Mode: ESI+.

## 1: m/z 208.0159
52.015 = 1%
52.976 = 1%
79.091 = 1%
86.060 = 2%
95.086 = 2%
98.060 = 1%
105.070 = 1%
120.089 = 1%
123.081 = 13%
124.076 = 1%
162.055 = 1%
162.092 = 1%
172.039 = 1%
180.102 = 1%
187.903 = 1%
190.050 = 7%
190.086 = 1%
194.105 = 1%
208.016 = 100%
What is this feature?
No formula scored well. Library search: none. RT 504 s.

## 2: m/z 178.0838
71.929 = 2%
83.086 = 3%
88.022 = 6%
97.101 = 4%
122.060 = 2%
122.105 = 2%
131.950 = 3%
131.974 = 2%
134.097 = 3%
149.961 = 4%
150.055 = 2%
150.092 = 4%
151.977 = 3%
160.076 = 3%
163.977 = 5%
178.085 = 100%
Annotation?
Composition C8H13NNaO2+; not identified further. This ion alone may not settle the call. RT 526 s.

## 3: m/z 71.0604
53.003 = 3%
53.039 = 2%
54.034 = 76% "C3H4N+ (NH3 lost)"
56.026 = 2%
71.061 = 100% "C3H7N2+ (precursor)"
Best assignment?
[M+H]+ of C3H6N2; a weak lead is Aminopropionitrile, N#CCCN or something close to it. Class: Organonitrogen compounds. RT 586 s.
Structure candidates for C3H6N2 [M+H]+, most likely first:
- Aminopropionitrile, N#CCCN: 48%
- something else: 52%

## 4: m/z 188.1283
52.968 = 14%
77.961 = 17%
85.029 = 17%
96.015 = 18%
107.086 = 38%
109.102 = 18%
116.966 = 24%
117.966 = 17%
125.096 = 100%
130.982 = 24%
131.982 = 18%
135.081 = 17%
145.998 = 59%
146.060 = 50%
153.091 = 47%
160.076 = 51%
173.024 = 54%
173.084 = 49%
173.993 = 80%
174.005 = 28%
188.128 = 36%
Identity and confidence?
Composition C9H18NO3+; not identified further. RT 587 s.

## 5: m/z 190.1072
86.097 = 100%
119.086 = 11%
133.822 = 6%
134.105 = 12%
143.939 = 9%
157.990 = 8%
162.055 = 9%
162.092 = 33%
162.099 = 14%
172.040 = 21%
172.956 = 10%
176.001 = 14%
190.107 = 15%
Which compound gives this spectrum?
Best ion formula, uncertain: C8H16NO4+. RT 609 s.

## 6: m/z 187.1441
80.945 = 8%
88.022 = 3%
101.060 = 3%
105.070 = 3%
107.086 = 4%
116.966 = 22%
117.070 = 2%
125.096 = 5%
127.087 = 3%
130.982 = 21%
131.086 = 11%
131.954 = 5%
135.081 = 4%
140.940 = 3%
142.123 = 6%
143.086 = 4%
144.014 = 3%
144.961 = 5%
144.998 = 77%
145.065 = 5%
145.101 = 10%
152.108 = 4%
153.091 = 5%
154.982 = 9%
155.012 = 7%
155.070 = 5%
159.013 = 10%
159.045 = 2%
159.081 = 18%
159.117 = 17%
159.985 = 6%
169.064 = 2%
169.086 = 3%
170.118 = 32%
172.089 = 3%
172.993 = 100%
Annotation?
C9H19N2O2+; most likely C9H18N2O2 as [M+H]+. No structure assigned. Some main peaks are unassigned, so the spectrum may be mixed. RT 630 s.

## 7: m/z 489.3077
86.060 = 15% "C4H8NO+"
98.060 = 26% "C5H8NO+"
124.076 = 27% "C7H10NO+"
131.086 = 4%
149.096 = 72% "C10H13O+"
150.092 = 45% "C9H12NO+"
176.107 = 91% "C11H14NO+"
192.139 = 8% "C12H18NO+"
209.129 = 32% "C11H17N2O2+"
234.149 = 78% "C14H20NO2+"
235.144 = 53% "C13H19N2O2+"
261.160 = 100% "C15H21N2O2+"
319.202 = 44% "C18H27N2O3+"
346.213 = 4%
404.255 = 31% "C22H34N3O4+ (C4H7NO lost)"
489.307 = 11% "C26H41N4O5+ (precursor)"
Best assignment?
Best ion formula, uncertain: C26H41N4O5+. RT 706 s.

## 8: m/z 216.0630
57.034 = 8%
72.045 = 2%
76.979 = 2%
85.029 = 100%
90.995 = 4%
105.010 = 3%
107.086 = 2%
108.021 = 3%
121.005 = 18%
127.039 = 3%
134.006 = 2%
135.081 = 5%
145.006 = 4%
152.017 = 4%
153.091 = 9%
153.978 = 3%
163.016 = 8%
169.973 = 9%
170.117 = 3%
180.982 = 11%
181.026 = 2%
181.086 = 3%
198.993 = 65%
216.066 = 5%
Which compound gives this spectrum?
Low-mass fragments fit 135.081 C9H11O+, 85.029 C4H5O2+, 57.034 C3H5O+. No formula scored well. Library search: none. RT 718 s.

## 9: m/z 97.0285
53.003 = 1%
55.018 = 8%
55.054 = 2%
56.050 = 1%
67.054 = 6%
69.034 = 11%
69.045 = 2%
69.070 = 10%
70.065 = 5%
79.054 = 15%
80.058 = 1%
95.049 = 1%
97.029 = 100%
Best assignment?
Losses from the precursor: CO to 69.034, C2H2O to 55.018. Low-mass fragments fit 69.034 C4H5O+, 55.018 C3H3O+. No formula scored well. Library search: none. RT 721 s.

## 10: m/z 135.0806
55.018 = 5% "C3H3O+ (C6H8 lost)"
67.054 = 3% "C5H7+ (C4H4O lost)"
79.054 = 34% "C6H7+ (C3H4O lost)"
81.070 = 3% "C6H9+ (C3H2O lost)"
88.070 = 4%
89.076 = 38%
91.054 = 10% "C7H7+ (C2H4O lost)"
93.070 = 15% "C7H9+ (C2H2O lost)"
95.050 = 4% "C6H7O+ (C3H4 lost)"
99.000 = 10%
105.070 = 5% "C8H9+ (CH2O lost)"
107.049 = 18% "C7H7O+ (C2H4 lost)"
107.086 = 23% "C8H11+ (CO lost)"
109.065 = 3% "C7H9O+ (C2H2 lost)"
115.054 = 2%
117.070 = 6% "C9H9+ (H2O lost)"
119.086 = 2%
133.029 = 3%
135.081 = 100% "C9H11O+ (precursor)"
What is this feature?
Composition C9H11O+; not identified further. RT 723 s.

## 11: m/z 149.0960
55.018 = 4% "C3H3O+ (C7H10 lost)"
55.055 = 2% "C4H7+ (C6H6O lost)"
57.034 = 1% "C3H5O+ (C7H8 lost)"
65.039 = 5% "C5H5+ (C5H8O lost)"
67.054 = 2% "C5H7+ (C5H6O lost)"
69.034 = 3% "C4H5O+ (C6H8 lost)"
79.054 = 8% "C6H7+ (C4H6O lost)"
81.070 = 3% "C6H9+ (C4H4O lost)"
89.076 = 2%
91.054 = 10% "C7H7+ (C3H6O lost)"
93.034 = 3% "C6H5O+ (C4H8 lost)"
93.070 = 22% "C7H9+ (C3H4O lost)"
95.049 = 3% "C6H7O+ (C4H6 lost)"
103.054 = 2% "C8H7+ (C2H6O lost)"
105.034 = 6% "C7H5O+ (C3H8 lost)"
105.070 = 8% "C8H9+ (C2H4O lost)"
107.049 = 7% "C7H7O+ (C3H6 lost)"
107.086 = 12% "C8H11+ (C2H2O lost)"
111.044 = 3%
119.086 = 1% "C9H11+ (CH2O lost)"
121.029 = 29%
121.040 = 5%
121.065 = 13% "C8H9O+ (C2H4 lost)"
121.101 = 16% "C9H13+ (CO lost)"
123.081 = 1% "C8H11O+ (C2H2 lost)"
129.070 = 1%
131.049 = 2%
131.086 = 20% "C10H11+ (H2O lost)"
149.096 = 100% "C10H13O+ (precursor)"
What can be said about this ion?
Composition C10H13O+; not identified further. RT 732 s.

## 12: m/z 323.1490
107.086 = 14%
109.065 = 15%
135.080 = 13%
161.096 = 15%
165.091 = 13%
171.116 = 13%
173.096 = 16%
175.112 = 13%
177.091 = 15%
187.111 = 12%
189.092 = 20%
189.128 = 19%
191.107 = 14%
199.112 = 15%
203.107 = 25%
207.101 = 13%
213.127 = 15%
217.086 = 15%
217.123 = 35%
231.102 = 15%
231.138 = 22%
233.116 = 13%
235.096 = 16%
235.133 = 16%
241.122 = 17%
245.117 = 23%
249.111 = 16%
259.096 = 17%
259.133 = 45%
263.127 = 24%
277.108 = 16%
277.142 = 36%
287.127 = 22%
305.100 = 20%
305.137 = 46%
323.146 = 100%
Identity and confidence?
Losses from the precursor: 2 H2O to 287.127, C2H6O to 277.108, C2H4O2 to 263.127, CH2O2 + H2O to 259.133. Low-mass fragments fit 171.116 C13H15+, 109.065 C7H9O+, 107.086 C8H11+. No formula scored well. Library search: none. RT 792 s.

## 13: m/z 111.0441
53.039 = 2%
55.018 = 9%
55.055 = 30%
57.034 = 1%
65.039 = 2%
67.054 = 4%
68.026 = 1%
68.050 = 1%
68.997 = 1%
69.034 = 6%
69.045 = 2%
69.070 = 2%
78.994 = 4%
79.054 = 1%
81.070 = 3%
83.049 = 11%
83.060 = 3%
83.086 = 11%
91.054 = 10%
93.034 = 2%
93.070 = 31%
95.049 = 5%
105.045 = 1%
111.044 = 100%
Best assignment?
C6H7O2+; most likely C6H6O2 as [M+H]+. No structure assigned. RT 807 s.

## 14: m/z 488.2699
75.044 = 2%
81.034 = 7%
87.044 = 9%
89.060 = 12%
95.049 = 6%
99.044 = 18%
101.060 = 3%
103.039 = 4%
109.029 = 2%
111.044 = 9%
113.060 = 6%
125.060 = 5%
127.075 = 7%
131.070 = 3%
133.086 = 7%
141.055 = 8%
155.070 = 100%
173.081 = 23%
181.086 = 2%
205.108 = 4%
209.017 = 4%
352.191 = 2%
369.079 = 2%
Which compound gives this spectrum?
Candidate ion formulas, none certain: C20H42NO12+ (100% of fragment height). The first would be C20H38O12 as [M+NH4]+. Under C20H42NO12+: fragments: 173.081 C8H13O4+, 155.070 C8H11O3+, 141.055 C7H9O3+, 133.086 C6H13O3+, 127.075 C7H11O2+, 125.060 C7H9O2+, 113.060 C6H9O2+, 111.044 C6H7O2+, 99.044 C5H7O2+, 95.049 C6H7O+, 89.060 C4H9O2+, 87.044 C4H7O2+, 81.034 C5H5O+. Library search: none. RT 810 s.

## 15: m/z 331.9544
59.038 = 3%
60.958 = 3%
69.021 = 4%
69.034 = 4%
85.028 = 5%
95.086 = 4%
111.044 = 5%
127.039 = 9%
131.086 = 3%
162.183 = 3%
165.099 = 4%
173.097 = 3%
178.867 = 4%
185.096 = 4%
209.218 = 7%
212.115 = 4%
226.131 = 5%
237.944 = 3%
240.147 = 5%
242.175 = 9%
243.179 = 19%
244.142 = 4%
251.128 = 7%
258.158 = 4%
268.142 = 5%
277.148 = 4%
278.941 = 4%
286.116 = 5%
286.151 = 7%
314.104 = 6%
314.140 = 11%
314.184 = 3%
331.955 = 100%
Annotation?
Low-mass fragments fit 131.086 C10H11+, 127.039 C6H7O3+, 111.044 C6H7O2+, 95.086 C7H11+, 85.028 C4H5O2+, 69.034 C4H5O+. No formula scored well. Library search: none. RT 814 s.

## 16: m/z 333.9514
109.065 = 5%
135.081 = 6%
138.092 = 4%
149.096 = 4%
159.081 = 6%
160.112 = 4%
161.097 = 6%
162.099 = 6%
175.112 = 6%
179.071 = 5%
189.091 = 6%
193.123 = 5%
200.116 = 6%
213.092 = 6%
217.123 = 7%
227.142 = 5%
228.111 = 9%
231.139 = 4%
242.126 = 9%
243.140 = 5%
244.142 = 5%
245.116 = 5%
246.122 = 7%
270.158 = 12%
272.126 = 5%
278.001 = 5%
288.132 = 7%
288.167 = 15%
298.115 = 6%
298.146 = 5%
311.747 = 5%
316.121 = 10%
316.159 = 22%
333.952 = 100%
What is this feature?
Low-mass fragments fit 109.065 C7H9O+. No formula scored well. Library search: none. RT 815 s.

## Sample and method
Acquired on: Q Exactive HF
Extract: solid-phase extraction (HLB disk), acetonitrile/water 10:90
Setting: river, Luxembourg monitoring
Method: LC-HRMS Q Exactive HF, positive mode
Material: river surface water
Dataset: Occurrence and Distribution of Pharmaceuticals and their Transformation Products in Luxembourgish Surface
